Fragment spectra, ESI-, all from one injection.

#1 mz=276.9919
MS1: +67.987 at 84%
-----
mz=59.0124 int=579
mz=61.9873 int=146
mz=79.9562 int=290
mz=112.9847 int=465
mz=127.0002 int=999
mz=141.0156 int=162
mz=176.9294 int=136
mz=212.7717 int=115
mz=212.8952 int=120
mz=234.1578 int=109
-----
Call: Reads as magnesium adduct ion (MgC15H6O2Cl-). RT 10.3 min. CE 40.

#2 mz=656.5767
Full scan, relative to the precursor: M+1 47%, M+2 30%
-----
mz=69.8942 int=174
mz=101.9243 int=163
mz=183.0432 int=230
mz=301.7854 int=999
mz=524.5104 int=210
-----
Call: Reads as inorganic or metal-containing ion. RT 8.0 min. CE 40.

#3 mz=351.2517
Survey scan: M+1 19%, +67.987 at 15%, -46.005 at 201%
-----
mz=59.0128 int=147 <C2H3O2->
mz=96.9589 int=117
mz=178.8710 int=106
mz=221.1538 int=128
mz=255.2328 int=136 <C16H31O2- (loss of C3H5NaO2)>
mz=269.2489 int=116 <C17H33O2- (loss of C2H3NaO2)>
mz=283.2636 int=999 <C18H35O2- (loss of CHNaO2)>
mz=301.8049 int=191
mz=351.2527 int=255 <C19H36NaO4- precursor>
-----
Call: Best ion formula, uncertain: C19H36NaO4-. Another ion of the same compound would help confirm this. RT 10.8 min. CE 40.

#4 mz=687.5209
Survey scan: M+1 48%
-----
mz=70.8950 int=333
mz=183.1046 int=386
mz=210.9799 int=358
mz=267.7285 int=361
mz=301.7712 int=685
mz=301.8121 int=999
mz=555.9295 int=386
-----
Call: Reads as inorganic or metal-containing ion. RT 6.7 min. CE 40.

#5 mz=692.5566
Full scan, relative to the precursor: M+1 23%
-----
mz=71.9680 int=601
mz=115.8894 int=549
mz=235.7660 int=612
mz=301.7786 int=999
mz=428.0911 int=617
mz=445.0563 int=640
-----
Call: Reads as inorganic or metal-containing ion. RT 7.6 min. CE 40.

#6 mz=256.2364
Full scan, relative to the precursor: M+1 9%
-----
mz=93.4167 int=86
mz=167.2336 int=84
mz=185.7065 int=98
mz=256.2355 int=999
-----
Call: Best ion formula, uncertain: C16H31O2-. What was isolated is the M+1 isotope of that ion. RT 13.6 min. CE 40.

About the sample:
Species: Homo sapiens; Rickettsia parkeri
Acquired on: Thermo Q Exactive HF hybrid Orbitrap
Study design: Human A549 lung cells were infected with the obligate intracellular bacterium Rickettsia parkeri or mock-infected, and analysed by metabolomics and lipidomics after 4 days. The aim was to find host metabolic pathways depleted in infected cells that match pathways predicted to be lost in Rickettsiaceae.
Preparation in this study: Cells washed in PBS, scraped, extracted in ice-cold methanol with internal lipid standards; HILIC metabolomics and lipidomics on Q Exactive HF, positive and negative mode separately, full MS-ddMS2.
Strain: A549
Time: 4 days
Material: A549 cells
Treatment: Rickettsia parkeri infection
Title: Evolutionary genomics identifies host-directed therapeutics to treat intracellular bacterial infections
